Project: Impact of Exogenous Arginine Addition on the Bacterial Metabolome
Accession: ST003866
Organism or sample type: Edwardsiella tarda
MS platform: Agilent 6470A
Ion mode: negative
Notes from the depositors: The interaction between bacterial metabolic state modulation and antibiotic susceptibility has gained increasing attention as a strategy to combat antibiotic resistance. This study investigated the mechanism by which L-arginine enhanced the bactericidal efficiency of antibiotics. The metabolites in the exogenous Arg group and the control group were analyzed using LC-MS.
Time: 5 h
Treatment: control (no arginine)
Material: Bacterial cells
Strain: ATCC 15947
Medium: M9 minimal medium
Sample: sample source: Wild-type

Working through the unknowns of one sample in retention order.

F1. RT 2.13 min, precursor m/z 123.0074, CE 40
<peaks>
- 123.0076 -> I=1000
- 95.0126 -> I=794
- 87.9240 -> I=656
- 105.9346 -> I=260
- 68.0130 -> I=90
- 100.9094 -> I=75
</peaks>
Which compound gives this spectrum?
Neutral losses: CO to 95.0126. The spectrum may be mixed.

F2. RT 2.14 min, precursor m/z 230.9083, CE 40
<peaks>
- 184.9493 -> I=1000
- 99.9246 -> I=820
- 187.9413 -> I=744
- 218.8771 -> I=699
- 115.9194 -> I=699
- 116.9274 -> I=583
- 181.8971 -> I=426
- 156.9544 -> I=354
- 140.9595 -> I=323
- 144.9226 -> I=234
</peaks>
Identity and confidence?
Reads as inorganic or metal-containing ion. The spectrum may be mixed.

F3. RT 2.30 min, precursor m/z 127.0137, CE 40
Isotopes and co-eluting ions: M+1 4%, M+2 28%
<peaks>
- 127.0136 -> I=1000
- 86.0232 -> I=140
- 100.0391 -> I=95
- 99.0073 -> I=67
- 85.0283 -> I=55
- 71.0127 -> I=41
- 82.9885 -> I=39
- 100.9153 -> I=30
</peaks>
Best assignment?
Not annotated.

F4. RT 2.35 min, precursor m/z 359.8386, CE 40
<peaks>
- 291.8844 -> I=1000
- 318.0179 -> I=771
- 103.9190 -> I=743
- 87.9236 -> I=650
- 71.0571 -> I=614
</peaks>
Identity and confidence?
Reads as inorganic or metal-containing ion. The spectrum may be mixed.

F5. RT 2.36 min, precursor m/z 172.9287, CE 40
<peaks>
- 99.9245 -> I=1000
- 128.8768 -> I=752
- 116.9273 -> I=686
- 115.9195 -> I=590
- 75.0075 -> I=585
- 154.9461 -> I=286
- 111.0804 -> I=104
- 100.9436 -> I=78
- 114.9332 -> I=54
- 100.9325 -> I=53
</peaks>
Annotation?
Reads as inorganic or metal-containing ion. The spectrum may be mixed.

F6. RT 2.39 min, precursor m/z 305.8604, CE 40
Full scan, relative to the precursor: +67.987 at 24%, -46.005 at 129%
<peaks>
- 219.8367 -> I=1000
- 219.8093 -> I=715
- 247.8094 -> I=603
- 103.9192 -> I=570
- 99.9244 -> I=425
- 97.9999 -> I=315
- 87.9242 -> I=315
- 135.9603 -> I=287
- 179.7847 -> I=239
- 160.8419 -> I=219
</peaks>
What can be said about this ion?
Reads as inorganic or metal-containing ion.

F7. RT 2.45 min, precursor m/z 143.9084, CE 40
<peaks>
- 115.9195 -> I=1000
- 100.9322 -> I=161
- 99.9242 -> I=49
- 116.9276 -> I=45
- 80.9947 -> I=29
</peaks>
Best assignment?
Likely iron adduct ion: FeCN2OS-. The spectrum may be mixed.

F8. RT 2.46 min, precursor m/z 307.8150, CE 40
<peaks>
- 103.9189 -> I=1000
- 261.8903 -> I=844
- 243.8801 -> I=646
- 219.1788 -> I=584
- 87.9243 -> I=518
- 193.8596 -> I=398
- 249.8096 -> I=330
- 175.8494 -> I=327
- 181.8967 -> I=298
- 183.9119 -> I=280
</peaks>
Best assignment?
Reads as inorganic or metal-containing ion. The spectrum may be mixed.

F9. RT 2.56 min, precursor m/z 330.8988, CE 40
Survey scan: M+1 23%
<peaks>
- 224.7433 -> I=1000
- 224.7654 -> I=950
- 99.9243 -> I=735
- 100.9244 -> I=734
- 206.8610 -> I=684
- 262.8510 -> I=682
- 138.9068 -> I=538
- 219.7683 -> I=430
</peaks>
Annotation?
Reads as inorganic or metal-containing ion.

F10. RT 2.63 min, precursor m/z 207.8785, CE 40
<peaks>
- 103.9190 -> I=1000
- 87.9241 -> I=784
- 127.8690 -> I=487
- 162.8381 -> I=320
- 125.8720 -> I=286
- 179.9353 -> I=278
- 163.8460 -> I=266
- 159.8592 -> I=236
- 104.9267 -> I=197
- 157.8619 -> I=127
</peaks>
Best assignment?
Reads as inorganic or metal-containing ion. The spectrum may be mixed.

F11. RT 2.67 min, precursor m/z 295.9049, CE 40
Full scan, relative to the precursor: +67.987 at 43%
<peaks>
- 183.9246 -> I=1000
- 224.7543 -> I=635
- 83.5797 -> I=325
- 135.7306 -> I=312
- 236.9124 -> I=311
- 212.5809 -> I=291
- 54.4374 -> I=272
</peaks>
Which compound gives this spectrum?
Best ion formula, uncertain: C6H3BrNO8-. Some main peaks are unassigned, so the spectrum may be mixed.

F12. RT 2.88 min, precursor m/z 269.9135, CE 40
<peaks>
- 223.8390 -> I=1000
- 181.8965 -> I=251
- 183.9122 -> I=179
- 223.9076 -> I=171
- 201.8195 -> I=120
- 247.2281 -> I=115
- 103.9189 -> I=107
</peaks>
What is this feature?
Reads as inorganic or metal-containing ion. The spectrum may be mixed.

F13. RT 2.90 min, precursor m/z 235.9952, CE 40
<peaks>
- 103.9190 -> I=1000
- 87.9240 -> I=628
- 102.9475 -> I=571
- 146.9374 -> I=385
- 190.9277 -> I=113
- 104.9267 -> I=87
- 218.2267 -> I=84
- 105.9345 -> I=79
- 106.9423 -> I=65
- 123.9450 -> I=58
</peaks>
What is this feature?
Reads as inorganic or metal-containing ion. The spectrum may be mixed.

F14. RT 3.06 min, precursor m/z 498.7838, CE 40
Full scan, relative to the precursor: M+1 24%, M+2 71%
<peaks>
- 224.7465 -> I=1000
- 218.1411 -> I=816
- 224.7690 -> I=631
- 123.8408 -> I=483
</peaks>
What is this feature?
Reads as inorganic or metal-containing ion.

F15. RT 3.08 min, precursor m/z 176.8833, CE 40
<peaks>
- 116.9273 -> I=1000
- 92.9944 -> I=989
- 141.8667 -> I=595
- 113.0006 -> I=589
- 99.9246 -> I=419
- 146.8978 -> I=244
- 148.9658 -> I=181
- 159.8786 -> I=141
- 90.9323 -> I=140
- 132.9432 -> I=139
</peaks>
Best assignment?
Reads as inorganic or metal-containing ion. The spectrum may be mixed.
